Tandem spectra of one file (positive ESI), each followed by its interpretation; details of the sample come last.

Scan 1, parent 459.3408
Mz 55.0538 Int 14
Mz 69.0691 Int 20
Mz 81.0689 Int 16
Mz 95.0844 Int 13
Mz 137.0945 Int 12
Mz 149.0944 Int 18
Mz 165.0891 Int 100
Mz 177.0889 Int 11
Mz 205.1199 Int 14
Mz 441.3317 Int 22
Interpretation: Low-mass fragments fit 69.0691 C5H9+, 55.0538 C4H7+. Elutes at 8.7 min.

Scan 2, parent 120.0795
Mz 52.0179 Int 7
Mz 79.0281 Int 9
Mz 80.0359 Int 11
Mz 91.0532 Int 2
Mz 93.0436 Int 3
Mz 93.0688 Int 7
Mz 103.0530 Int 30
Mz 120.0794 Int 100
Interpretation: Losses from the precursor: NH3 to 103.0530, HCN to 93.0688, C5H8 to 52.0179. Low-mass fragments fit 52.0179 C3H2N+. Elutes at 8.8 min.

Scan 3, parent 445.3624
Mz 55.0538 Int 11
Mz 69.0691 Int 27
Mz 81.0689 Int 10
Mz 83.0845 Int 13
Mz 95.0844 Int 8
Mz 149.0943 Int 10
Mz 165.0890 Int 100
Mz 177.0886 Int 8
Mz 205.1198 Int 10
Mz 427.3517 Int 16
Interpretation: Losses from the precursor: H2O to 427.3517. Low-mass fragments fit 69.0691 C5H9+, 55.0538 C4H7+. Elutes at 8.7 min.

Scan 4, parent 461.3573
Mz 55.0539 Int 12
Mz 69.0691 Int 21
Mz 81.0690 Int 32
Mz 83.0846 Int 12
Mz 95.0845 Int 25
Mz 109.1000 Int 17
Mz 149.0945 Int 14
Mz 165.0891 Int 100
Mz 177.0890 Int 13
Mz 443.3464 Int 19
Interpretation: Losses from the precursor: H2O to 443.3464. Low-mass fragments fit 81.0690 C6H9+, 69.0691 C5H9+, 55.0539 C4H7+. Elutes at 8.8 min.

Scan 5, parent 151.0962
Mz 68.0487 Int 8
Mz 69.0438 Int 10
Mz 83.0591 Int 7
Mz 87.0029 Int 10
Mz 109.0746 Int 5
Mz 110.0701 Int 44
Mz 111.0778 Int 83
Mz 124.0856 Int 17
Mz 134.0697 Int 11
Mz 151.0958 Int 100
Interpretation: Losses from the precursor: NH3 to 134.0697, HCN to 124.0856. Low-mass fragments fit 68.0487 C4H6N+. Elutes at 8.8 min.

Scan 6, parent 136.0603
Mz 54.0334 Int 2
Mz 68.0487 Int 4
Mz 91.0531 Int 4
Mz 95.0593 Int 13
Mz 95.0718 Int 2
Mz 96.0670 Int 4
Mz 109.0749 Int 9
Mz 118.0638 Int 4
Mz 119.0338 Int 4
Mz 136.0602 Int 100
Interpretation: Losses from the precursor: NH3 to 119.0338. Low-mass fragments fit 68.0487 C4H6N+. Elutes at 8.8 min.

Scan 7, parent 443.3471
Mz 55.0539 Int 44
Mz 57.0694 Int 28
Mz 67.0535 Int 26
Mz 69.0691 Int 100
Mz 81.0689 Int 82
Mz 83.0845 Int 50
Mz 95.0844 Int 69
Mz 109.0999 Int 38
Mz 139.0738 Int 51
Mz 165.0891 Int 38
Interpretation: Low-mass fragments fit 69.0691 C5H9+, 67.0535 C5H7+, 57.0694 C4H9+, 55.0539 C4H7+. Elutes at 8.7 min.

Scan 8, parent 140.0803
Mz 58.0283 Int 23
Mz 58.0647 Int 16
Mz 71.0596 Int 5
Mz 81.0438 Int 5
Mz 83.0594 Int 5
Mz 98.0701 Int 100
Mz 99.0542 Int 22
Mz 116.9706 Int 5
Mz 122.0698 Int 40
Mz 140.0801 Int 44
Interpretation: Losses from the precursor: H2O to 122.0698, C2H2O to 98.0701. Low-mass fragments fit 71.0596 C3H7N2+, 58.0647 C3H8N+, 58.0283 C2H4NO+. Elutes at 8.7 min.

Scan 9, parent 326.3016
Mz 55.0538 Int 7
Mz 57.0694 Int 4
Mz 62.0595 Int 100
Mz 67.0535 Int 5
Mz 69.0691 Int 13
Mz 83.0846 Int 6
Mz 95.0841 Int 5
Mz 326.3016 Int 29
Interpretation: Low-mass fragments fit 69.0691 C5H9+, 62.0595 C2H8NO+, 55.0538 C4H7+. Elutes at 8.8 min.

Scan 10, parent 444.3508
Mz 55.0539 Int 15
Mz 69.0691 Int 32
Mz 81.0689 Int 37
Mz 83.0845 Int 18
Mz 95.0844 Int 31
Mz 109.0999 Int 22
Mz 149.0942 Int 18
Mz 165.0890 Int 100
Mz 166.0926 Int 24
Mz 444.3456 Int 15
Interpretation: Low-mass fragments fit 69.0691 C5H9+, 55.0539 C4H7+. Elutes at 8.8 min.

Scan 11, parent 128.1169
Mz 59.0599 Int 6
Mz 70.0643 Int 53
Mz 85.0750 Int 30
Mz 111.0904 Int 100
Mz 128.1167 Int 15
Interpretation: Losses from the precursor: NH3 to 111.0904. Low-mass fragments fit 70.0643 C4H8N+, 59.0599 C2H7N2+. Commonly read as 70.0643 (proline immonium), though other structures fit. Elutes at 8.8 min.

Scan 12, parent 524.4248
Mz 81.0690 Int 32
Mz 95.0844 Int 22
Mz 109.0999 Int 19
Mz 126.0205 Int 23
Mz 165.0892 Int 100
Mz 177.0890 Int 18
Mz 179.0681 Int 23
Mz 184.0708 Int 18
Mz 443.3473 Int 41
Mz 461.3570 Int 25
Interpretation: Low-mass fragments fit 81.0690 C6H9+. Elutes at 8.8 min.

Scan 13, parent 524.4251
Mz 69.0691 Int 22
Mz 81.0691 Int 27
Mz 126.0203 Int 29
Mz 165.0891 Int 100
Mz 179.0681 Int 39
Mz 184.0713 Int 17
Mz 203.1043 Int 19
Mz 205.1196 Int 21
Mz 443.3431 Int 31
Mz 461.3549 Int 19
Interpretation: Best ion formula, uncertain: C31H56NO5+. What was isolated is the M+2 isotope of that ion. Elutes at 8.7 min.

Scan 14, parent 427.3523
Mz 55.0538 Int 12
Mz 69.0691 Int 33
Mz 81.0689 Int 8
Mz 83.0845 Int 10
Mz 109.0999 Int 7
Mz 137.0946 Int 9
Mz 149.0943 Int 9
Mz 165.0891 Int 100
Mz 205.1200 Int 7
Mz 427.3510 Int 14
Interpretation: Low-mass fragments fit 69.0691 C5H9+, 55.0538 C4H7+. Elutes at 8.8 min.

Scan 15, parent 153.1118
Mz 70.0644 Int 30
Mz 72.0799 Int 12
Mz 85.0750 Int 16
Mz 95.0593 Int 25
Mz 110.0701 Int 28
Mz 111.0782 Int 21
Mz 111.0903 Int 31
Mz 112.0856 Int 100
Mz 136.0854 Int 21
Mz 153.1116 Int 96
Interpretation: Losses from the precursor: NH3 to 136.0854. Low-mass fragments fit 70.0644 C4H8N+. Commonly read as 70.0644 (proline immonium), though other structures fit. Elutes at 8.7 min.

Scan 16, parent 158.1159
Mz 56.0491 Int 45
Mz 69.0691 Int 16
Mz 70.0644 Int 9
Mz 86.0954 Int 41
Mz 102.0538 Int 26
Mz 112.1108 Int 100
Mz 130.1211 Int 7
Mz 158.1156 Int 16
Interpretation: Losses from the precursor: CH2O2 to 112.1108, C4H8 to 102.0538. Low-mass fragments fit 70.0644 C4H8N+, 69.0691 C5H9+, 56.0491 C3H6N+. Elutes at 8.8 min.

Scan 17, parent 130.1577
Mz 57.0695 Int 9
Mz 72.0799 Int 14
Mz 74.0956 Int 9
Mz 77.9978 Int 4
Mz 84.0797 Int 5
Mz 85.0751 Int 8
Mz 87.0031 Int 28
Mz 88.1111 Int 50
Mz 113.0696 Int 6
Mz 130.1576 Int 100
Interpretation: Losses from the precursor: C3H6 to 88.1111, C4H8 to 74.0956. Low-mass fragments fit 74.0956 C4H12N+, 72.0799 C4H10N+, 57.0695 C4H9+. Elutes at 8.7 min.

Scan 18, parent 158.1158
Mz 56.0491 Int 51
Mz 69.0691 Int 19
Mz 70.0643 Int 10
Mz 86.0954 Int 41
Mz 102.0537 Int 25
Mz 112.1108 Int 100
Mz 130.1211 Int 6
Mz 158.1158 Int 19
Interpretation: Losses from the precursor: CH2O2 to 112.1108, C4H8 to 102.0537. Low-mass fragments fit 70.0643 C4H8N+, 69.0691 C5H9+, 56.0491 C3H6N+. Elutes at 8.7 min.

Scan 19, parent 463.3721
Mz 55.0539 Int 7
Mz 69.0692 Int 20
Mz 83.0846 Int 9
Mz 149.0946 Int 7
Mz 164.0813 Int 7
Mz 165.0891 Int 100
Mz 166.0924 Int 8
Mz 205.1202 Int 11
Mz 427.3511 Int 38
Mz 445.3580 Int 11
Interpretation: Losses from the precursor: 2 H2O to 427.3511. Low-mass fragments fit 69.0692 C5H9+, 55.0539 C4H7+. Elutes at 8.8 min.

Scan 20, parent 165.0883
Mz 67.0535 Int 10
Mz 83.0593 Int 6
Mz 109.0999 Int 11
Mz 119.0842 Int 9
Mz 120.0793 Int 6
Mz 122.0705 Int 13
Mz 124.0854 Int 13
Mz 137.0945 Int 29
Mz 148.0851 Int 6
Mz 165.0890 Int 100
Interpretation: Low-mass fragments fit 122.0705 C6H8N3+, 67.0535 C5H7+. Elutes at 8.7 min.

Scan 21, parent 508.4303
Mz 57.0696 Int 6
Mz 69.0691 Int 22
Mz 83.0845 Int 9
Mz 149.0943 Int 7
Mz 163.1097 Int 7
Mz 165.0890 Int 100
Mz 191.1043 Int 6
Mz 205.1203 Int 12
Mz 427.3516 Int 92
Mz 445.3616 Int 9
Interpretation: Low-mass fragments fit 69.0691 C5H9+, 57.0696 C4H9+. Elutes at 8.7 min.

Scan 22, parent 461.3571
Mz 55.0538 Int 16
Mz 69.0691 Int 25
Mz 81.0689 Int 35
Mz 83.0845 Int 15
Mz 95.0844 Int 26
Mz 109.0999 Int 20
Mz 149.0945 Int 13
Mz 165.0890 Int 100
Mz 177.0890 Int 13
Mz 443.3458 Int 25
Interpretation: Losses from the precursor: H2O to 443.3458. Low-mass fragments fit 69.0691 C5H9+, 55.0538 C4H7+. Elutes at 8.7 min.

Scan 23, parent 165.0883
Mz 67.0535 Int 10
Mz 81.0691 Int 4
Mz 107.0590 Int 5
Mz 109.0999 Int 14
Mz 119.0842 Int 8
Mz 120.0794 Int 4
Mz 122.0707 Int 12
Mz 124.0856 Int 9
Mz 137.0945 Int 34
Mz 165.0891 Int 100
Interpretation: Low-mass fragments fit 122.0707 C6H8N3+, 81.0691 C6H9+, 67.0535 C5H7+. Elutes at 8.7 min.

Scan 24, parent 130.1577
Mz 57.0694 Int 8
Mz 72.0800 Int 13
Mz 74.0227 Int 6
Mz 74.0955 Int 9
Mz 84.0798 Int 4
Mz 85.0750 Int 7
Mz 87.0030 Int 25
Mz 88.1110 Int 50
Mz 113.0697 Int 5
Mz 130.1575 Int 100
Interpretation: Losses from the precursor: C3H6 to 88.1110, C4H8 to 74.0955. Low-mass fragments fit 74.0955 C4H12N+, 72.0800 C4H10N+, 57.0694 C4H9+. Elutes at 8.8 min.

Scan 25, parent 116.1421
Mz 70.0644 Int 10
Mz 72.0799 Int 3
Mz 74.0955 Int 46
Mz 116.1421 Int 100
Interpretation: Losses from the precursor: C3H6 to 74.0955. Low-mass fragments fit 74.0955 C4H12N+, 72.0799 C4H10N+. Elutes at 8.8 min.

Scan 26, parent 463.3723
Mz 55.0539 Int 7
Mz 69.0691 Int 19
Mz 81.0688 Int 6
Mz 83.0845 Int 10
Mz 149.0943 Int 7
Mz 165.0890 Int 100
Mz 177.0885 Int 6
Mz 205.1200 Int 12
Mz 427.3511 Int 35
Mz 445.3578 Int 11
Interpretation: Losses from the precursor: 2 H2O to 427.3511. Low-mass fragments fit 69.0691 C5H9+, 55.0539 C4H7+. Elutes at 8.7 min.

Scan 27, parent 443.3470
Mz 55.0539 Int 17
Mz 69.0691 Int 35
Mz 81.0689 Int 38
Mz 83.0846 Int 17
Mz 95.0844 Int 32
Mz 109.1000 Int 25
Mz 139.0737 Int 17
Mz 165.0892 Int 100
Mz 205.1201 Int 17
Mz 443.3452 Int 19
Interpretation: Low-mass fragments fit 69.0691 C5H9+, 55.0539 C4H7+. Elutes at 8.8 min.

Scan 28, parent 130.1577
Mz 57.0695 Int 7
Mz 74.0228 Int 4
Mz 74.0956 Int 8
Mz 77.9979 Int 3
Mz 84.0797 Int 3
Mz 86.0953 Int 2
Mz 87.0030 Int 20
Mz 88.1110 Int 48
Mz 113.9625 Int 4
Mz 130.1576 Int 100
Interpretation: Losses from the precursor: C3H6 to 88.1110, C4H8 to 74.0956. Low-mass fragments fit 74.0956 C4H12N+, 57.0695 C4H9+. Elutes at 8.7 min.

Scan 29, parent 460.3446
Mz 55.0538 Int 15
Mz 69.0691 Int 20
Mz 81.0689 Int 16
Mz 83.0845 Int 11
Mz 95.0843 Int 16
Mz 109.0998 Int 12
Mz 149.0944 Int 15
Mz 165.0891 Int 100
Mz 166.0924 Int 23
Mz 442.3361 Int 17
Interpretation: Low-mass fragments fit 69.0691 C5H9+, 55.0538 C4H7+. Elutes at 8.7 min.

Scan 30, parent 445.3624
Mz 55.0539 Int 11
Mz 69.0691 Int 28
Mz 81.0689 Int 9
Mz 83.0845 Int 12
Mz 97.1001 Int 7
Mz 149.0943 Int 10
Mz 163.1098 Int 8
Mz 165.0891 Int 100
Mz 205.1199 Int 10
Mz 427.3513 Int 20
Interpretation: Losses from the precursor: H2O to 427.3513. Low-mass fragments fit 69.0691 C5H9+, 55.0539 C4H7+. Elutes at 8.8 min.

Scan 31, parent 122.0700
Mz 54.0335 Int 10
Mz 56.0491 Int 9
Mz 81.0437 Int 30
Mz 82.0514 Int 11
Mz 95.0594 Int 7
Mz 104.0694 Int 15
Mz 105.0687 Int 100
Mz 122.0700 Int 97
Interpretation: Low-mass fragments fit 56.0491 C3H6N+, 54.0335 C3H4N+. Elutes at 8.7 min.

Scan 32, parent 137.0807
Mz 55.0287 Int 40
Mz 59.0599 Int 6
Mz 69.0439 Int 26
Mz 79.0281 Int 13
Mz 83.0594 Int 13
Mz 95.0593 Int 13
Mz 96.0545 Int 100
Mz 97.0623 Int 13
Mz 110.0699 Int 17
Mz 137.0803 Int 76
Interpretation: Losses from the precursor: HCN to 110.0699. Low-mass fragments fit 69.0439 C3H5N2+, 59.0599 C2H7N2+, 55.0287 C2H3N2+. Elutes at 8.8 min.

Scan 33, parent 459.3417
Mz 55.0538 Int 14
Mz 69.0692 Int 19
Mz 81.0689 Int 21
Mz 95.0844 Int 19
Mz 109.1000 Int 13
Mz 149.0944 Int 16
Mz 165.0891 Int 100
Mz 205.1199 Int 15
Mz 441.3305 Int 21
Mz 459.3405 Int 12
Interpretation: Losses from the precursor: H2O to 441.3305. Low-mass fragments fit 69.0692 C5H9+, 55.0538 C4H7+. Elutes at 8.8 min.

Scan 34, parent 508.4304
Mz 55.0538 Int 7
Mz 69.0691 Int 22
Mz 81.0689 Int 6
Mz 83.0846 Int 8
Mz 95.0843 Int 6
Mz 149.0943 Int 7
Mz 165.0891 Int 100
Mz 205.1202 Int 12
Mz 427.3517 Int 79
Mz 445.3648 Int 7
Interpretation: Low-mass fragments fit 69.0691 C5H9+, 55.0538 C4H7+. Elutes at 8.8 min.

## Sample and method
Sample origin: Mus musculus
Mass spectrometer: Q Exactive
Study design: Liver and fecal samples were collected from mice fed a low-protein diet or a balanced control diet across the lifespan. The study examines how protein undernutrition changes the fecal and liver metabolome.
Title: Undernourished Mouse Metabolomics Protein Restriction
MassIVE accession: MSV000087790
